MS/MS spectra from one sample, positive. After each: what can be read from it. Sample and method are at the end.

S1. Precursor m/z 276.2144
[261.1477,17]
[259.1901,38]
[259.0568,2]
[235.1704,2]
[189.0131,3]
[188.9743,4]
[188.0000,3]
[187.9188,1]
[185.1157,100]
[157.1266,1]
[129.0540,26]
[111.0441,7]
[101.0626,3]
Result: Ion formula C14H30NO4+; adduct and structure open. Some main peaks are unassigned, so the spectrum may be mixed. RT 1307 s.

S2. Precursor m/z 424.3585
[407.3361,100] = C22H47O6+
[406.2393,6]
[344.0674,9]
[337.1182,21]
[321.0949,30]
[292.1159,10]
[277.0682,5]
[257.2442,6]
[239.1493,47] = C10H23O6+
[221.1373,4]
[216.0659,11]
[177.1128,9]
[133.0892,15]
[89.0596,10]
Result: [M+NH4]+ of C22H46O6; a weak lead is Laureth-5, CCCCCCCCCCCCOCCOCCOCCOCCOCCO or something close to it. Confidence 0.69. RT 1303 s.
Possible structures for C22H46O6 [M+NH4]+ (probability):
- 0.69 Laureth-5, CCCCCCCCCCCCOCCOCCOCCOCCOCCO
- 0.31 something else

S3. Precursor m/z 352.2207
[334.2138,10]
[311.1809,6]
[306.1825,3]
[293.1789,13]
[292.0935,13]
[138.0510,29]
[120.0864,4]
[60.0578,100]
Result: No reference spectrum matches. Tentative formulas, best first: C18H30N3O4+ (72% of fragment height). Neutral losses: H2O to 334.2138. RT 1306 s.

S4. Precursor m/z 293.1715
[293.1735,55] = C17H25O4+ precursor
[265.1833,2]
[237.1112,100] = C13H17O4+
[219.1017,4] = C13H15O3+
[209.1172,15] = C12H17O3+
[191.1052,2]
[181.0486,9] = C9H9O4+
[163.1055,1]
[153.0493,1]
Result: Ion formula probably C17H25O4+. This scan alone may not settle the call. Confidence 0.80. RT 1305 s.

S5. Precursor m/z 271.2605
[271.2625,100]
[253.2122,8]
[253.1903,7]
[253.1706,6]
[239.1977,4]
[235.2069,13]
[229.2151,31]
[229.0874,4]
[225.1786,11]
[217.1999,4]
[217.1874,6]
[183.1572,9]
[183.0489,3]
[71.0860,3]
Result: Ion formula probably C17H35O2+. This scan alone may not settle the call. RT 1307 s.

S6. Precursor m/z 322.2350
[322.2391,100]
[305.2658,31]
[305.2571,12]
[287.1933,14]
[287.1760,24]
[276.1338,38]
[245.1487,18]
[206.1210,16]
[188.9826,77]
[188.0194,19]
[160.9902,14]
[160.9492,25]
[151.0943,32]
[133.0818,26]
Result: Ion formula probably C19H32NO3+. This scan alone may not settle the call. Some main peaks are unassigned, so the spectrum may be mixed. RT 1301 s.

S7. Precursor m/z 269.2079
[269.2114,18] = C16H29O3+ precursor
[251.2023,13] = C16H27O2+
[251.1643,18]
[251.1474,18]
[237.1811,31]
[223.1597,8]
[223.0626,11]
[215.1889,5]
[209.1911,100] = C14H25O+
[195.1444,4]
[191.1844,10]
[191.1732,12]
[135.1171,13] = C10H15+
[85.0660,12] = C5H9O+
Result: Ion formula probably C16H29O3+. This scan alone may not settle the call. Confidence 0.86. RT 1304 s.

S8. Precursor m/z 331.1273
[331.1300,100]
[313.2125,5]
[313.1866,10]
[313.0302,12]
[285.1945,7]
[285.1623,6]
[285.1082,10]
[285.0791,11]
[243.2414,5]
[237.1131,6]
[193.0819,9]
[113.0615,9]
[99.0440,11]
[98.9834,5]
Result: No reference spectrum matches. No confident formula. Small ions: 113.0615 C6H9O2+. RT 1306 s.

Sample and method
Organism or sample type: Aspergillus sydowii
Mass spectrometer: TripleTOF 5600
Study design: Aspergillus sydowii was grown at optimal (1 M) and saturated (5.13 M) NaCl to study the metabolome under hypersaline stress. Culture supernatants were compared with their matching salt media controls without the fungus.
Preparation in this study: Cell-free supernatant lyophilized, extracted with cold acetone, resuspended in water:acetonitrile 95:5. Phenyl-Hexyl nanoLC, TripleTOF 5600+ ESI positive, data-dependent acquisition.
Run details: method: TripleTOF 5600+ positive, Phenyl-Hexyl nanoLC; material: culture supernatant; strain: EXF-12860; treatment: 1 M NaCl (optimal); time: 4 days
Dataset: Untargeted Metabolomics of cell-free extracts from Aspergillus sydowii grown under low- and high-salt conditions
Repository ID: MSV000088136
